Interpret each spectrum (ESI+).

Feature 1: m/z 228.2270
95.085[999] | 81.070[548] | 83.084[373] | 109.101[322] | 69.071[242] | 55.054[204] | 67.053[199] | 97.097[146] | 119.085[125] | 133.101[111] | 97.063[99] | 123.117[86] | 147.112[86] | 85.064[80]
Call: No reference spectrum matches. Formula: undetermined. RT = 22.1 min

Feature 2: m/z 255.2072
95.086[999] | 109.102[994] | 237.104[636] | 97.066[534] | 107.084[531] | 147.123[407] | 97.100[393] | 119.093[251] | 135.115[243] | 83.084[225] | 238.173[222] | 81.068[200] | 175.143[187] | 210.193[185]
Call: Ion formula probably C14H27N2O2+. RT = 21.3 min.
Peak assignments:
  175.143: C8H19N2O2+ (loss of C6H8)
  135.115: C10H15+
  109.102: C8H13+
  107.084: C8H11+
  97.100: C7H13+
  97.066: C6H9O+
  95.086: C7H11+
  83.084: C6H11+
  81.068: C6H9+

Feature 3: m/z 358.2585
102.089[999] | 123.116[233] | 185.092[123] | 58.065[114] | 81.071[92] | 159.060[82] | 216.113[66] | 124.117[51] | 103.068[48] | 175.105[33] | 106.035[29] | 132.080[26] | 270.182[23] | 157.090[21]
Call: Ion formula probably C19H36NO5+. This scan alone may not settle the call. RT = 17.1 min

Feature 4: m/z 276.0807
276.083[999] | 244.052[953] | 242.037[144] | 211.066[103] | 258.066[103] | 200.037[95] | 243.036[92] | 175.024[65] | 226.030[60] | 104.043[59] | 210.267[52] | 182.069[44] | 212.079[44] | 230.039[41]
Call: [M+H]+ of C13H13N3O2S, probably Collismycin A, COc1cc(-c2ccccn2)nc(C=NO)c1SC. RT = 15.6 min.
Peak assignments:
  244.052: C12H10N3OS+ (loss of CH4O)
  242.037: C12H8N3OS+ (loss of CH6O)
  230.039: C11H8N3OS+ (loss of C2H6O)
  212.079: C12H10N3O+ (loss of CH4OS)
Candidates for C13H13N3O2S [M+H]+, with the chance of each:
  Collismycin A, COc1cc(-c2ccccn2)nc(C=NO)c1SC 0.83
  not listed 0.17

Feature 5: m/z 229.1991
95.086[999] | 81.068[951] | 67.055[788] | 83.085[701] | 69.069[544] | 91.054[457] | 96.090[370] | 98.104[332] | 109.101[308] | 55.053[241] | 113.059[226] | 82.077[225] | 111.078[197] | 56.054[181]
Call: Composition C13H26NO2+; not identified further. The selected precursor is its M+1 isotope peak. RT = 22.5 min

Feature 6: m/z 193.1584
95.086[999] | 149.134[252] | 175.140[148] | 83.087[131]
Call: Ion formula probably C13H21O+. RT = 22.3 min.
Peak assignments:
  149.134: C11H17+ (loss of C2H4O)
  95.086: C7H11+ (loss of C6H10O)
  83.087: C6H11+
Candidates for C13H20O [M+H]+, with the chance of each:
  Damascone, CC=CC(=O)C1=C(C)CCCC1(C)C 0.18
  not listed 0.82

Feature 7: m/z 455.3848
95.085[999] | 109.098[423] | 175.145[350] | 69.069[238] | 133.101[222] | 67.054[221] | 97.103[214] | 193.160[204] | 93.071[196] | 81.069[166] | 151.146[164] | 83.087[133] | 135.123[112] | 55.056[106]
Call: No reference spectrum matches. Formula: undetermined. By mass alone: 93.071 C7H9+, 83.087 C6H11+, 69.069 C5H9+, 55.056 C4H7+. RT = 22.3 min

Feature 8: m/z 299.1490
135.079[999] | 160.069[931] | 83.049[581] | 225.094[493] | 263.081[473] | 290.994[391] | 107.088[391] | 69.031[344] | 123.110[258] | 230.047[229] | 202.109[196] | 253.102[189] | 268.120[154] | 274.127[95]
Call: Ion formula probably C15H23O6+. This scan alone may not settle the call. Some main peaks are unassigned, so the spectrum may be mixed. RT = 14.3 min

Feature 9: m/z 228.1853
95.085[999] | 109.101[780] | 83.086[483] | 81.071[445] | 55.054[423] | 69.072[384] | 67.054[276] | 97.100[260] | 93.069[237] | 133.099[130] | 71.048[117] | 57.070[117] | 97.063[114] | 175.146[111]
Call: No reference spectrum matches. Formula: undetermined. RT = 22.4 min

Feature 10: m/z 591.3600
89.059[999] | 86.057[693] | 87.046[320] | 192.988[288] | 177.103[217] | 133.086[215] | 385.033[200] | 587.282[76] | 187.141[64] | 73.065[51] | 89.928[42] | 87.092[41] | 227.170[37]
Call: [M+H]+ of C26H54O14, probably HO-PEG13-OH, OCCOCCOCCOCCOCCOCCOCCOCCOCCOCCOCCOCCOCCO. RT = 13.1 min

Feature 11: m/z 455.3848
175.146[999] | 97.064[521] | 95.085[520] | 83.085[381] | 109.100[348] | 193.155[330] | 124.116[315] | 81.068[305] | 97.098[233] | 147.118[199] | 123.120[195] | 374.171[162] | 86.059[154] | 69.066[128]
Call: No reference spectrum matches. Tentative formulas, best first: C26H51N2O4+ (score 0.52, explains 67%). Top candidate: [M+H]+ of C26H50N2O4. Under C26H51N2O4+: fragments: 193.155 C8H21N2O3+, 147.118 C11H15+, 109.100 C8H13+, 97.064 C6H9O+, 95.085 C7H11+, 86.059 C4H8NO+, 83.085 C6H11+, 81.068 C6H9+. RT = 21.9 min

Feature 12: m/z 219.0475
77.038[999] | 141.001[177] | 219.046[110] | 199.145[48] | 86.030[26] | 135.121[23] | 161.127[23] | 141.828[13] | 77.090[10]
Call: [M+H]+ of C12H10O2S, probably Diphenylsulfone, O=S(=O)(c1ccccc1)c1ccccc1. Class: Benzene and substituted derivatives. RT = 20.4 min.
Peak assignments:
  219.046: C12H11O2S+ (precursor)
  141.001: C6H5O2S+ (loss of C6H6)
  77.038: C6H5+ phenyl
Candidates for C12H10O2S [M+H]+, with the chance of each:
  Diphenylsulfone, O=S(=O)(c1ccccc1)c1ccccc1 0.73
  not listed 0.27

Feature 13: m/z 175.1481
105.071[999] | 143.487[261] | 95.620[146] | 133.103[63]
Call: Ion formula probably C13H19+. May be an in-source fragment. RT = 22.4 min.
Peak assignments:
  105.071: C8H9+ (loss of C5H10)

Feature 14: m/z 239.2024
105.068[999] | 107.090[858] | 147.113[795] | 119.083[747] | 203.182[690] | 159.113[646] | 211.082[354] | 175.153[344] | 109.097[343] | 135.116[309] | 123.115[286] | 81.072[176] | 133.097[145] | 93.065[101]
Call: Composition C15H27O2+; not identified further. Some main peaks are unassigned, so the spectrum may be mixed. RT = 18.0 min

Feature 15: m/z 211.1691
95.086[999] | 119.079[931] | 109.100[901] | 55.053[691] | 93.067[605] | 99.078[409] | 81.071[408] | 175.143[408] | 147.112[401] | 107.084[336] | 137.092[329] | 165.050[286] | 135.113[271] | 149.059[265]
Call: Likely formula C13H22O2 ([M+H]+, ion C13H23O2+). RT = 19.1 min

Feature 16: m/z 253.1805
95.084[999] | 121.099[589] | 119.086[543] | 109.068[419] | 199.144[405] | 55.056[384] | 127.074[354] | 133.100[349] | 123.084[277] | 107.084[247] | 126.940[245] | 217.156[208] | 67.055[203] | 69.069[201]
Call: Tentatively 7-methylidene-10-oxo-4-propan-2-ylundec-5-enoic acid, C=C(C=CC(CCC(=O)O)C(C)C)CCC(C)=O or a related isomer (C15H24O3, [M+H]+). Some main peaks are unassigned, so the spectrum may be mixed. RT = 16.9 min

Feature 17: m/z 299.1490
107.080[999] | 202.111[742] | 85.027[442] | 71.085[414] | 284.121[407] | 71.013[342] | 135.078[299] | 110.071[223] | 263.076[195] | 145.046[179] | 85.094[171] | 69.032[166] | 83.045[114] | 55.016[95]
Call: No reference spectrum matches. Formula: undetermined. By mass alone: 107.080 C3H11N2O2+, 71.085 C5H11+, 71.013 C3H3O2+. RT = 13.8 min

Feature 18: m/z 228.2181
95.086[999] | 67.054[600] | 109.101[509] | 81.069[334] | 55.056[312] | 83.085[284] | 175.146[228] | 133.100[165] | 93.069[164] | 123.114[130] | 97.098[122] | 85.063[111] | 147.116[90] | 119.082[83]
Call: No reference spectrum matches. Formula: undetermined. RT = 22.0 min

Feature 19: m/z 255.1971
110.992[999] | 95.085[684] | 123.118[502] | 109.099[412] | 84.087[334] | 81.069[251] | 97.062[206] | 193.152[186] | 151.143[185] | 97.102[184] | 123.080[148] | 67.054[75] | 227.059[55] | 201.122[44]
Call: Ion formula probably C15H27O3+. This ion alone may not settle the call. RT = 21.7 min.
Peak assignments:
  123.118: C9H15+
  123.080: C8H11O+
  109.099: C8H13+
  97.102: C7H13+
  95.085: C7H11+
  81.069: C6H9+
  67.054: C5H7+

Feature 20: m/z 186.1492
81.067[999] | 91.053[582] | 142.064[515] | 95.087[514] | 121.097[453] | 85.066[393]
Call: Composition C10H20NO2+; not identified further. Some main peaks are unassigned, so the spectrum may be mixed. RT = 17.2 min

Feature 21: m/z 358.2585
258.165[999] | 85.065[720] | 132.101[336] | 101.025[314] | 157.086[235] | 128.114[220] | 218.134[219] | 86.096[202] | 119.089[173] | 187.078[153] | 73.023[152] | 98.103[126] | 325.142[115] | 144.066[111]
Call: Composition C19H36NO5+; not identified further. This scan alone may not settle the call. RT = 15.6 min

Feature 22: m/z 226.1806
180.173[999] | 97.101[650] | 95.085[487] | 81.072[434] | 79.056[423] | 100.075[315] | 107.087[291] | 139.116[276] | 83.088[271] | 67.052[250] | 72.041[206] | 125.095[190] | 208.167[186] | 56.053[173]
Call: Likely formula C13H23NO2 ([M+H]+, ion C13H24NO2+). RT = 20.1 min.
Peak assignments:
  180.173: C12H22N+ (loss of CH2O2)
  125.095: C8H13O+
  107.087: C8H11+
  100.075: C5H10NO+
  97.101: C7H13+
  95.085: C7H11+
  79.056: C6H7+
  67.052: C5H7+

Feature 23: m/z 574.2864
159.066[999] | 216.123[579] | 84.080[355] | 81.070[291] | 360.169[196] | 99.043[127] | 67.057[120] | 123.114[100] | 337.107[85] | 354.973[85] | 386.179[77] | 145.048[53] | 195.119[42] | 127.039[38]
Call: Ion formula probably C27H44NO12+. This scan alone may not settle the call. RT = 17.8 min.
Peak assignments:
  386.179: C18H28NO8+
  216.123: C10H18NO4+
  159.066: C7H11O4+
  145.048: C6H9O4+
  99.043: C5H7O2+
  84.080: C5H10N+
  81.070: C6H9+

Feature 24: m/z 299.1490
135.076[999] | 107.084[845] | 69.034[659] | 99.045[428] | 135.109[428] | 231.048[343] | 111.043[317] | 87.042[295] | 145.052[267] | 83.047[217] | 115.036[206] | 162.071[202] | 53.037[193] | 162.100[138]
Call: Likely formula C15H22O6 ([M+H]+, ion C15H23O6+). This scan alone may not settle the call. RT = 13.3 min.
Peak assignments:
  111.043: C6H7O2+
  107.084: C8H11+
  99.045: C5H7O2+
  87.042: C4H7O2+
  83.047: C5H7O+
  69.034: C4H5O+
  53.037: C4H5+
Candidates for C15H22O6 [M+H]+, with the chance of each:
  Cc1ccc(C2OC(CO)C(O)C(C(O)CO)O2)cc1C 0.16
  Cc1ccc(C2OCC(O)C(C(O)C(O)CO)O2)cc1C 0.03
  not listed 0.81

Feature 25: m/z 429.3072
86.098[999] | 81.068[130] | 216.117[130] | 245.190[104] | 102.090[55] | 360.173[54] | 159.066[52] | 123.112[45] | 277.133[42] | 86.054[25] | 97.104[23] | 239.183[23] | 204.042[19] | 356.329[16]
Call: Likely formula C21H40N4O5 ([M+H]+, ion C21H41N4O5+). This scan alone may not settle the call. RT = 21.0 min.
Peak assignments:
  102.090: C5H12NO+
  86.098: C5H12N+
  81.068: C6H9+

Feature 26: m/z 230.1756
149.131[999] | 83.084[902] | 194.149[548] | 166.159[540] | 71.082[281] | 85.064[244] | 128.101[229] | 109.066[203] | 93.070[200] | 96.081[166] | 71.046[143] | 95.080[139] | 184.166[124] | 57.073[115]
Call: Likely formula C12H23NO3 ([M+H]+, ion C12H24NO3+). RT = 17.8 min.
Peak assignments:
  166.159: C11H20N+ (loss of CH2O2 + H2O)
  149.131: C11H17+ (loss of CH7NO3)
  109.066: C7H9O+
  96.081: C6H10N+
  93.070: C7H9+
  85.064: C5H9O+
  83.084: C6H11+

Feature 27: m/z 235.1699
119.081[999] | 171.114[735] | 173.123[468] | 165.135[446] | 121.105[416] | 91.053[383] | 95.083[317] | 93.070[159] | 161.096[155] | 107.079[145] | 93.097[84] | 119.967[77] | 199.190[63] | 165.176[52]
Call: Ion formula probably C15H23O2+. Some main peaks are unassigned, so the spectrum may be mixed. RT = 17.2 min

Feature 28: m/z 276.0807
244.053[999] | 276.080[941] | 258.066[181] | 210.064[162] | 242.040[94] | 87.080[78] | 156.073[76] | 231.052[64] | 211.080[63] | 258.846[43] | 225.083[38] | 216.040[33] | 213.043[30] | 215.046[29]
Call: Tentatively Collismycin A, COc1cc(-c2ccccn2)nc(C=NO)c1SC or a related isomer (C13H13N3O2S, [M+H]+). Class: Pyridines and derivatives. RT = 19.5 min.
Peak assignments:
  276.080: C13H14N3O2S+ (precursor)
  244.053: C12H10N3OS+ (loss of CH4O)
  242.040: C12H8N3OS+ (loss of CH6O)
  210.064: C12H8N3O+ (loss of CH6OS)
Candidates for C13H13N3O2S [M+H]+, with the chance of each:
  Collismycin A, COc1cc(-c2ccccn2)nc(C=NO)c1SC 0.34
  not listed 0.66

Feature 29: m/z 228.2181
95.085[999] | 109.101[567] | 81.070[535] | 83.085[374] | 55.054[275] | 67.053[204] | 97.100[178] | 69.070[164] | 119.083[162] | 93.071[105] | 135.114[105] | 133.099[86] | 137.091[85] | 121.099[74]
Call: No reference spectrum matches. Formula: undetermined. RT = 22.5 min

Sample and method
Source: Nocardia sp.
Mass spectrometer: 6530A Q-TOF LC/MS
Study design: Extracts of environmental Streptomyces and Nocardia actinobacterial isolates from Mexico were profiled by LC-MS/MS for natural products discovery. The design is a survey of isolates without treatment groups.
Run details: latitude and longitude as deposited: 26.59 N, 102.03 W; strain: CC227C
Study: Mexican Actinobacterial Isolates
Keywords: Streptomyces, Nocardia, Natural products
